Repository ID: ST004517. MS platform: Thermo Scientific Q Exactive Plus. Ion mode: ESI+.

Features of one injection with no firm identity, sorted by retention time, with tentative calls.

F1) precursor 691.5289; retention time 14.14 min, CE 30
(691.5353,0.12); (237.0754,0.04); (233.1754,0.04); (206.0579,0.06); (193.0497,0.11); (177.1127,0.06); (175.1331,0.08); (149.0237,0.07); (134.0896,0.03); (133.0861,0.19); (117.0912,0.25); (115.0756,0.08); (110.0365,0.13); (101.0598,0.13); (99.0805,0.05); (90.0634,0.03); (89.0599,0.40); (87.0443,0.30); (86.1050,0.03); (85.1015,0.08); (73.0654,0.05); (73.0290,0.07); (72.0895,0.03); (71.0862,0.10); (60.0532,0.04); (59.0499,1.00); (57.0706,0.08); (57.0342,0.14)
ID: By mass alone: 117.0912 C6H13O2+, 115.0756 C6H11O2+, 101.0598 C5H9O2+, 89.0599 C4H9O2+, 87.0443 C4H7O2+, 85.1015 C6H13+, 73.0654 C4H9O+, 73.0290 C3H5O2+, 71.0862 C5H11+, 59.0499 C3H7O+, 57.0706 C4H9+, 57.0342 C3H5O+. Formula: undetermined. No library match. The spectrum may be mixed.

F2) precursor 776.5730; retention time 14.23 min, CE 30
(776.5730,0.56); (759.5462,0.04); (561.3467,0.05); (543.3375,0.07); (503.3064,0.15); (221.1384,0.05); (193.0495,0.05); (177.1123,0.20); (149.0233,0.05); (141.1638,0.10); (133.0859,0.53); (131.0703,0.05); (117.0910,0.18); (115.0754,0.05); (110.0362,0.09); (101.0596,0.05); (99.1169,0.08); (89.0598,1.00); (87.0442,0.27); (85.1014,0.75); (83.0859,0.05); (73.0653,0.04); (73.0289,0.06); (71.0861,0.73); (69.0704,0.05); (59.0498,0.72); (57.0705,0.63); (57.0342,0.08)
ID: Ion C38H82NO14+, likely [M+NH4]+ of C38H78O14; structure open. This scan alone may not settle the call. (p = 0.87).
Candidates for C38H78O14 [M+NH4]+, with the chance of each: 0.38 CCCCCCCCCCCCOCCOCCOCCOCCOCCOCCOCCOCCOCCOCCOCCOCCOCCO | 0.62 something else
Annotated peaks: m/z 776.5730 precursor | m/z 759.5462 C38H79O14+ (loss of NH3) | m/z 561.3467 C25H53O13+ | m/z 503.3064 C22H47O12+ | m/z 221.1384 C10H21O5+ | m/z 193.0495 C10H9O4+ | m/z 177.1123 C8H17O4+ | m/z 149.0233 C8H5O3+ | m/z 141.1638 C10H21+ | m/z 131.0703 C6H11O3+ | m/z 117.0910 C6H13O2+ | m/z 115.0754 C6H11O2+ | m/z 101.0596 C5H9O2+ | m/z 99.1169 C7H15+ | m/z 89.0598 C4H9O2+ | m/z 87.0442 C4H7O2+ | m/z 85.1014 C6H13+ | m/z 83.0859 C6H11+ | m/z 73.0653 C4H9O+ | m/z 73.0289 C3H5O2+ | m/z 71.0861 C5H11+ | m/z 69.0704 C5H9+ | m/z 59.0498 C3H7O+ | m/z 57.0705 C4H9+ | m/z 57.0342 C3H5O+

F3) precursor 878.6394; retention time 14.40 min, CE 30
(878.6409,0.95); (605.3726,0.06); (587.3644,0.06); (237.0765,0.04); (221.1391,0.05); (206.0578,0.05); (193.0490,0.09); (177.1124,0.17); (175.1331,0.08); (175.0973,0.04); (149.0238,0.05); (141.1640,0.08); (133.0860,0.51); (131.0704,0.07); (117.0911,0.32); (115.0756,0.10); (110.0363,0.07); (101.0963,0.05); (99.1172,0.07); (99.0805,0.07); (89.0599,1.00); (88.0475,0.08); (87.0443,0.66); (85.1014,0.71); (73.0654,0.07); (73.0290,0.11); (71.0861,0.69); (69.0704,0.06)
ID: Tentatively CCCCCCCCCCCCCOCCOCCOCCOCCOCCOCCOCCOCCOCCOCCOCCOCCOCCOCCOCCO or a related isomer (C43H88O16, [M+NH4]+). Likely class: Organooxygen compounds. (p = 0.51).
Candidates for C43H88O16 [M+NH4]+, with the chance of each: 0.14 CCCCCCCCCCCCCOCCOCCOCCOCCOCCOCCOCCOCCOCCOCCOCCOCCOCCOCCOCCO | 0.86 something else
Annotated peaks: m/z 878.6409 precursor | m/z 605.3726 C27H57O14+ | m/z 221.1391 C10H21O5+ | m/z 193.0490 C10H9O4+ | m/z 177.1124 C8H17O4+ | m/z 175.1331 C9H19O3+ | m/z 175.0973 C8H15O4+ | m/z 149.0238 C8H5O3+ | m/z 141.1640 C10H21+ | m/z 131.0704 C6H11O3+ | m/z 117.0911 C6H13O2+ | m/z 115.0756 C6H11O2+ | m/z 101.0963 C6H13O+ | m/z 99.1172 C7H15+ | m/z 99.0805 C6H11O+ | m/z 89.0599 C4H9O2+ | m/z 87.0443 C4H7O2+ | m/z 85.1014 C6H13+ | m/z 73.0654 C4H9O+ | m/z 73.0290 C3H5O2+ | m/z 71.0861 C5H11+ | m/z 69.0704 C5H9+

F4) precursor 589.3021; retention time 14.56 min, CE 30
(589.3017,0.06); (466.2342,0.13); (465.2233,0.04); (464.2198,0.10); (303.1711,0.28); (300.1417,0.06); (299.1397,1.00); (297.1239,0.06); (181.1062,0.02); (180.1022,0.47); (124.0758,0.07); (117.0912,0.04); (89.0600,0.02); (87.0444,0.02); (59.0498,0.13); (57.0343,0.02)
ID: Tentatively C=CC1=C(C)C(Cc2[nH]c(Cc3[nH]c(C=C4NC(=O)C(C)=C4CC)c(C)c3CCC(=O)O)c(CCC(=O)O)c2C)NC1=O or a related isomer (C33H40N4O6, [M+H]+). Likely class: Tetrapyrroles and derivatives. (p = 0.51).
Annotated peaks: m/z 589.3017 precursor | m/z 466.2342 C26H32N3O5+ | m/z 303.1711 C17H23N2O3+ | m/z 299.1397 C17H19N2O3+ | m/z 297.1239 C17H17N2O3+ | m/z 180.1022 C10H14NO2+ | m/z 124.0758 C7H10NO+ | m/z 59.0498 C3H7O+

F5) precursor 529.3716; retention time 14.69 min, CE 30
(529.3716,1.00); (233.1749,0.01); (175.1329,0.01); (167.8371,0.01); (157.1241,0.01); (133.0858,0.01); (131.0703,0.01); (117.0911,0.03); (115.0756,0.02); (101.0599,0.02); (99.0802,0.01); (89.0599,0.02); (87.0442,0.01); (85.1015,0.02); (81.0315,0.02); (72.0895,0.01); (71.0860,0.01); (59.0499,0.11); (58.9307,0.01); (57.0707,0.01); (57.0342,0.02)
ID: By mass alone: 131.0703 C6H11O3+, 117.0911 C6H13O2+, 115.0756 C6H11O2+, 101.0599 C5H9O2+, 89.0599 C4H9O2+, 87.0442 C4H7O2+, 85.1015 C6H13+, 71.0860 C5H11+, 59.0499 C3H7O+, 57.0707 C4H9+, 57.0342 C3H5O+. Ranked ion formulas (unconfirmed): C29H53O8+ (81% of fragment height). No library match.

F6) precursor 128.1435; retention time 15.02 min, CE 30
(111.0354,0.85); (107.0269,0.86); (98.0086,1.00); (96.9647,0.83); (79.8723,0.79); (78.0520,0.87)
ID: Tentative composition C8H18N+. Some main peaks are unassigned, so the spectrum may be mixed.

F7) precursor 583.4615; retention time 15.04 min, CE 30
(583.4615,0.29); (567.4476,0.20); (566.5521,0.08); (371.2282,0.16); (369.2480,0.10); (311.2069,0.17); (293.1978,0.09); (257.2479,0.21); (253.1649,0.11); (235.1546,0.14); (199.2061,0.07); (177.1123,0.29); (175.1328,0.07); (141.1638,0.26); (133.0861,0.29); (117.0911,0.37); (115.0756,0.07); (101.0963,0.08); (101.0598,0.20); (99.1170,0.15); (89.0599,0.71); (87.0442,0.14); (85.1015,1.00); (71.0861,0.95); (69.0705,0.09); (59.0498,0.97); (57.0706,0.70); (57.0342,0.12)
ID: Ion C30H64NO9+, likely [M+NH4]+ of C30H60O9; structure open. What was isolated is the M+1 isotope of that ion. (p = 0.71) The spectrum may be mixed.

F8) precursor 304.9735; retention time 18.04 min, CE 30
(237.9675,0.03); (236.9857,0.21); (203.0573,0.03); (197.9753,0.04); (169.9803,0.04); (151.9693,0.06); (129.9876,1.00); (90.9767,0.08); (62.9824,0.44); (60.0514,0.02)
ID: Reads as inorganic or metal-containing ion. (p = 0.80)

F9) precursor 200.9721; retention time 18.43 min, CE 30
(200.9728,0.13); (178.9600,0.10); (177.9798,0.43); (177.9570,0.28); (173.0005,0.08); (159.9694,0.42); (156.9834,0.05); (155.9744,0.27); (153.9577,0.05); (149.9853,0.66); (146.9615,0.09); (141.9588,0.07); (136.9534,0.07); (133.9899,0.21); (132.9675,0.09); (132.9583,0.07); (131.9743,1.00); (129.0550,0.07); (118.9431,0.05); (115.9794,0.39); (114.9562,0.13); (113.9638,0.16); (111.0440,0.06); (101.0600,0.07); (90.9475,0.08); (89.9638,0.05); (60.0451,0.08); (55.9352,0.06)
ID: Reads as inorganic or metal-containing ion. (p = 0.80) The spectrum may be mixed.

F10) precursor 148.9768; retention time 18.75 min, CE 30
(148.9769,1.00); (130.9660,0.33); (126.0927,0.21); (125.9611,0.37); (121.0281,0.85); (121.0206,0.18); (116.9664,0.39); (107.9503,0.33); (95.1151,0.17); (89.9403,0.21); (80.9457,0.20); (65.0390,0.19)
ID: Reads as inorganic or metal-containing ion. (p = 0.80) The spectrum may be mixed.

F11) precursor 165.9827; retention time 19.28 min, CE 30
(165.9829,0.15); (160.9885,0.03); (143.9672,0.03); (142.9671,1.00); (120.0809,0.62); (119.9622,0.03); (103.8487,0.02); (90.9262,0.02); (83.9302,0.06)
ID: Reads as inorganic or metal-containing ion. (p = 0.80)

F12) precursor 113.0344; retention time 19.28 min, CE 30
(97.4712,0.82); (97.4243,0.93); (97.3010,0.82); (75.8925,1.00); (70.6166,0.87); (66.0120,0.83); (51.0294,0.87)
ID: Tentative composition C4H5N2O2+. Some main peaks are unassigned, so the spectrum may be mixed. The spectrum may be mixed.

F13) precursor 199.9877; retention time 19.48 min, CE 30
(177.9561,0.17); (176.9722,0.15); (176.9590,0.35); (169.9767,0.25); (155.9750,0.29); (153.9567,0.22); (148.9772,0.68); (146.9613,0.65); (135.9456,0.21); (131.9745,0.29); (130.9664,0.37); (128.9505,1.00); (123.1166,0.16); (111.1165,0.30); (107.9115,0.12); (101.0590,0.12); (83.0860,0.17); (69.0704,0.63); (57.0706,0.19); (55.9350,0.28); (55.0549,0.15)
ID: Reads as inorganic or metal-containing ion. (p = 0.80)
